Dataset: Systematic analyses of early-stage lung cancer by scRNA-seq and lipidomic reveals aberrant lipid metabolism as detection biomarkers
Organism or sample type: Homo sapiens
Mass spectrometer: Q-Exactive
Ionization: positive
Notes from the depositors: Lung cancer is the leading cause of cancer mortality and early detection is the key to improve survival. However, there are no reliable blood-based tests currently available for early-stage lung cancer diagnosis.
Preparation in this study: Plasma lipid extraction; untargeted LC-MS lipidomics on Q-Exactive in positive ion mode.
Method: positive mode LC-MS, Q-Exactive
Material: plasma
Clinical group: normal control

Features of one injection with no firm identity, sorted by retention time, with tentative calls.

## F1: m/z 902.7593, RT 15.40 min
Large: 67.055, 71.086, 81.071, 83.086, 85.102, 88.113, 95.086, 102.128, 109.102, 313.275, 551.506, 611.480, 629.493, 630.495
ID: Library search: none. Formula: undetermined. Low-mass fragments fit 109.102 C8H13+, 102.128 C6H16N+, 95.086 C7H11+, 88.113 C5H14N+, 85.102 C6H13+, 83.086 C6H11+, 81.071 C6H9+, 71.086 C5H11+, 67.055 C5H7+.

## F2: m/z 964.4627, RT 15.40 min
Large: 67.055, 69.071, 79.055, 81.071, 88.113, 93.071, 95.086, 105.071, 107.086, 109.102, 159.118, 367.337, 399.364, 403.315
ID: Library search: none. Formula: undetermined. Low-mass fragments fit 109.102 C8H13+, 107.086 C8H11+, 105.071 C8H9+, 95.086 C7H11+, 93.071 C7H9+, 88.113 C5H14N+, 81.071 C6H9+, 79.055 C6H7+, 69.071 C5H9+, 67.055 C5H7+.

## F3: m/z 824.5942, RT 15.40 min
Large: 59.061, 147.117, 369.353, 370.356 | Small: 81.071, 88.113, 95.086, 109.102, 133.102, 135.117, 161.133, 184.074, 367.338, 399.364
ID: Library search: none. Formula: undetermined. Low-mass fragments fit 109.102 C8H13+, 95.086 C7H11+, 88.113 C5H14N+, 81.071 C6H9+, 59.061 C2H7N2+.

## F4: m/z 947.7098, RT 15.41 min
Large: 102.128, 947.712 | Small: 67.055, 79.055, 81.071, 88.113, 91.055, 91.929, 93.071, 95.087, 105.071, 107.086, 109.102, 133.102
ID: Composition C61H96NaO6+; not identified further. This ion alone may not settle the call.

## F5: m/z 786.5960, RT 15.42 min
Large: 86.097 [C5H12N+], 184.074, 367.337 [C27H43+], 399.364 [C28H47O+], 403.314 | Small: 81.071 [C6H9+], 95.086 [C7H11+], 97.102 [C7H13+], 125.000 [C2H6O4P+], 159.117 [C12H15+], 281.249 [C18H33O2+], 368.340, 400.367, 786.601 [C44H85NO8P+ (precursor)]
ID: Ion formula probably C44H85NO8P+. A better scan would help confirm this.

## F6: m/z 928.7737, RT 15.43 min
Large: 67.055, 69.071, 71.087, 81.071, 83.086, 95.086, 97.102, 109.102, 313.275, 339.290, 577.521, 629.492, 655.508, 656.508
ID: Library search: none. Formula: undetermined. Low-mass fragments fit 109.102 C8H13+, 97.102 C7H13+, 95.086 C7H11+, 83.086 C6H11+, 81.071 C6H9+, 71.087 C5H11+, 69.071 C5H9+, 67.055 C5H7+.

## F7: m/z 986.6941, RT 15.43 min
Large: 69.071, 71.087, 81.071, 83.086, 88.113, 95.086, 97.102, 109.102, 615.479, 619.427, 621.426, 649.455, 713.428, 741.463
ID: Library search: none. Formula: undetermined. Low-mass fragments fit 109.102 C8H13+, 97.102 C7H13+, 95.086 C7H11+, 88.113 C5H14N+, 83.086 C6H11+, 81.071 C6H9+, 71.087 C5H11+, 69.071 C5H9+.

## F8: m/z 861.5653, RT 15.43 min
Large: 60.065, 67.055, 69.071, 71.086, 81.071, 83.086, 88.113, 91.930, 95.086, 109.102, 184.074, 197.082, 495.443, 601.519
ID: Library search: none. Formula: undetermined. Low-mass fragments fit 109.102 C8H13+, 95.086 C7H11+, 88.113 C5H14N+, 83.086 C6H11+, 81.071 C6H9+, 71.086 C5H11+, 69.071 C5H9+, 67.055 C5H7+.

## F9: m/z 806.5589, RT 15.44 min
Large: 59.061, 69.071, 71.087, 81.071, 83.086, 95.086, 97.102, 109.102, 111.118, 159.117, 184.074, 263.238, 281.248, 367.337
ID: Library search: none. Formula: undetermined. Low-mass fragments fit 111.118 C8H15+, 109.102 C8H13+, 97.102 C7H13+, 95.086 C7H11+, 83.086 C6H11+, 81.071 C6H9+, 71.087 C5H11+, 69.071 C5H9+, 59.061 C2H7N2+.

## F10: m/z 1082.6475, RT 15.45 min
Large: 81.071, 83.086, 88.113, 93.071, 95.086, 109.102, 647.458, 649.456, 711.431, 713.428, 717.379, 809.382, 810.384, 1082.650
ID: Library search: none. Formula: undetermined. Low-mass fragments fit 109.102 C8H13+, 95.086 C7H11+, 93.071 C7H9+, 88.113 C5H14N+, 83.086 C6H11+, 81.071 C6H9+.

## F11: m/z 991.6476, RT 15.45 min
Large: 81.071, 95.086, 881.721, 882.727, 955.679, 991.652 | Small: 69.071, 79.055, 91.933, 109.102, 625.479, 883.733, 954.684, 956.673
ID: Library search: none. Formula: undetermined. Precursor loses HCl to 955.679. Low-mass fragments fit 109.102 C8H13+, 95.086 C7H11+, 81.071 C6H9+, 79.055 C6H7+, 69.071 C5H9+.

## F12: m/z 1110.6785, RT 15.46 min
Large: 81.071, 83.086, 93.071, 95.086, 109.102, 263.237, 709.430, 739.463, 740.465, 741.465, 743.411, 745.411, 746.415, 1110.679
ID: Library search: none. Formula: undetermined. Low-mass fragments fit 109.102 C8H13+, 95.086 C7H11+, 93.071 C7H9+, 83.086 C6H11+, 81.071 C6H9+.

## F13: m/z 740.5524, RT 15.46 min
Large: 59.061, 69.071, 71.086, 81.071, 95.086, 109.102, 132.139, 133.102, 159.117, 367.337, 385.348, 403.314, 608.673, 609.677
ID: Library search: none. Tentative formulas, best first: C38H78NO12+, score 0.18. Low-mass fragments fit 133.102 C10H13+, 132.139 C7H18NO+, 109.102 C8H13+, 95.086 C7H11+, 81.071 C6H9+, 71.086 C5H11+, 69.071 C5H9+, 59.061 C2H7N2+.

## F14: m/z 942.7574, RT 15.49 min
Large: 67.055 [C5H7+], 69.071 [C5H9+], 79.055 [C6H7+], 81.071 [C6H9+], 88.113, 91.055 [C7H7+], 93.071 [C7H9+], 95.086 [C7H11+], 107.086 [C8H11+], 109.102 [C8H13+], 119.086 [C9H11+], 121.102 [C9H13+], 597.492 [C39H65O4+], 907.736
ID: Ion formula probably C61H100NO6+. Likely class: Glycerolipids.

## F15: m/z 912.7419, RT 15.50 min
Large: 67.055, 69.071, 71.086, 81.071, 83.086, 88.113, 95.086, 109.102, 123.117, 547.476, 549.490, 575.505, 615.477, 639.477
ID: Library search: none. Formula: undetermined. Low-mass fragments fit 109.102 C8H13+, 95.086 C7H11+, 88.113 C5H14N+, 83.086 C6H11+, 81.071 C6H9+, 71.086 C5H11+, 69.071 C5H9+, 67.055 C5H7+.

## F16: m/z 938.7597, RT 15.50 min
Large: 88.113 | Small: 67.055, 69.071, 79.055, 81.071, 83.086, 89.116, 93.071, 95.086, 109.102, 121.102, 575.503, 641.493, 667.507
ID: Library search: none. Formula: undetermined. Low-mass fragments fit 109.102 C8H13+, 95.086 C7H11+, 88.113 C5H14N+, 81.071 C6H9+, 69.071 C5H9+, 67.055 C5H7+.

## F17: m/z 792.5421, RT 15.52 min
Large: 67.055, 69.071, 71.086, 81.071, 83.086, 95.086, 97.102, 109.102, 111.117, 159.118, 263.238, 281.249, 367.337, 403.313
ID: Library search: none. Formula: undetermined. Low-mass fragments fit 111.117 C8H15+, 109.102 C8H13+, 97.102 C7H13+, 95.086 C7H11+, 83.086 C6H11+, 81.071 C6H9+, 71.086 C5H11+, 69.071 C5H9+, 67.055 C5H7+.

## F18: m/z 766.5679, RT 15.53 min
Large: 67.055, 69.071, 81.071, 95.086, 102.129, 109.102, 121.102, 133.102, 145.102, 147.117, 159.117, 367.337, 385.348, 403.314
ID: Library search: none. Formula: undetermined. Low-mass fragments fit 121.102 C9H13+, 109.102 C8H13+, 102.129 C6H16N+, 95.086 C7H11+, 81.071 C6H9+, 69.071 C5H9+, 67.055 C5H7+.

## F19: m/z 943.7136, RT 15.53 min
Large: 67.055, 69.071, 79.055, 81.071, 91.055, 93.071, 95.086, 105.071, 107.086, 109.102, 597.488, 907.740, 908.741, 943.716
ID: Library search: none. Formula: undetermined. Precursor loses HCl to 907.740. Low-mass fragments fit 109.102 C8H13+, 107.086 C8H11+, 105.071 C8H9+, 95.086 C7H11+, 93.071 C7H9+, 91.055 C7H7+, 81.071 C6H9+, 79.055 C6H7+, 69.071 C5H9+, 67.055 C5H7+. Often a marker: 91.055 (benzyl or tropylium); isomers are possible.

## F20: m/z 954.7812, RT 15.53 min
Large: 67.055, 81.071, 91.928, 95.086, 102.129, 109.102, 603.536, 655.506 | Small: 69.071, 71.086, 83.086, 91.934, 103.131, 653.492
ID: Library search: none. Formula: undetermined. Low-mass fragments fit 109.102 C8H13+, 102.129 C6H16N+, 95.086 C7H11+, 83.086 C6H11+, 81.071 C6H9+, 71.086 C5H11+, 69.071 C5H9+, 67.055 C5H7+.

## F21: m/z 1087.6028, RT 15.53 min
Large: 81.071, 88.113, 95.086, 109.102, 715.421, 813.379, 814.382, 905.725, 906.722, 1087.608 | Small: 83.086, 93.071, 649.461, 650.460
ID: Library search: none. Formula: undetermined. Low-mass fragments fit 109.102 C8H13+, 95.086 C7H11+, 93.071 C7H9+, 88.113 C5H14N+, 83.086 C6H11+, 81.071 C6H9+.

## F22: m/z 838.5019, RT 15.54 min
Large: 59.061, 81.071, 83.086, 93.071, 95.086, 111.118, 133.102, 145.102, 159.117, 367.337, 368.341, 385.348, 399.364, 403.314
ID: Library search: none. Formula: undetermined. Low-mass fragments fit 111.118 C8H15+, 95.086 C7H11+, 93.071 C7H9+, 83.086 C6H11+, 81.071 C6H9+, 59.061 C2H7N2+.

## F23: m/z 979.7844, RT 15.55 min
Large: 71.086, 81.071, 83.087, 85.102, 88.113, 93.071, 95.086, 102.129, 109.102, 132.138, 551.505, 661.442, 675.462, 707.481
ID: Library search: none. Formula: undetermined. Low-mass fragments fit 132.138 C7H18NO+, 109.102 C8H13+, 102.129 C6H16N+, 95.086 C7H11+, 93.071 C7H9+, 88.113 C5H14N+, 85.102 C6H13+, 83.087 C6H11+, 81.071 C6H9+, 71.086 C5H11+.

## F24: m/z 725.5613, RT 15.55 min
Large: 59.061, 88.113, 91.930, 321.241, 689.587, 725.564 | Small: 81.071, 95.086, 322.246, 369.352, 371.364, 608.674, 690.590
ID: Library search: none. Formula: undetermined. Precursor loses HCl to 689.587. Low-mass fragments fit 95.086 C7H11+, 88.113 C5H14N+, 81.071 C6H9+, 59.061 C2H7N2+.

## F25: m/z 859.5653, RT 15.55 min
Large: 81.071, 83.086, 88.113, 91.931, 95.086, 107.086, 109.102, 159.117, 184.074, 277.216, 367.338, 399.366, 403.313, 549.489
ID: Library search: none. Formula: undetermined. Low-mass fragments fit 109.102 C8H13+, 107.086 C8H11+, 95.086 C7H11+, 88.113 C5H14N+, 83.086 C6H11+, 81.071 C6H9+.

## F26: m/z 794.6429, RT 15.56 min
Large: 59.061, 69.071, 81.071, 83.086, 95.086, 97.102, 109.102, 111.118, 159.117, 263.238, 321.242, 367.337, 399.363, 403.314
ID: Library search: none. Formula: undetermined. Low-mass fragments fit 111.118 C8H15+, 109.102 C8H13+, 97.102 C7H13+, 95.086 C7H11+, 83.086 C6H11+, 81.071 C6H9+, 69.071 C5H9+, 59.061 C2H7N2+.

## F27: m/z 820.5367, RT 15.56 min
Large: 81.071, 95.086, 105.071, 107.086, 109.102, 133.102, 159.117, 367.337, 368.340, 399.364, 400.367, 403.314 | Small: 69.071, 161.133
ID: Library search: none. Formula: undetermined. Low-mass fragments fit 133.102 C10H13+, 109.102 C8H13+, 107.086 C8H11+, 105.071 C8H9+, 95.086 C7H11+, 81.071 C6H9+, 69.071 C5H9+.

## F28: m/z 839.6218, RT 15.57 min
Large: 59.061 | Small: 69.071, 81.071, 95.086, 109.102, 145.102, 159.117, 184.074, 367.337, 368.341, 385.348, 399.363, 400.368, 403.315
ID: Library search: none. Formula: undetermined. Low-mass fragments fit 95.086 C7H11+, 81.071 C6H9+, 59.061 C2H7N2+.

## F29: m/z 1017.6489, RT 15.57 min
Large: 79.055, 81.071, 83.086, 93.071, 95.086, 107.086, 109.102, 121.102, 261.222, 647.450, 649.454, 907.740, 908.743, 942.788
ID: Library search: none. Formula: undetermined. Low-mass fragments fit 121.102 C9H13+, 109.102 C8H13+, 107.086 C8H11+, 95.086 C7H11+, 93.071 C7H9+, 83.086 C6H11+, 81.071 C6H9+, 79.055 C6H7+.
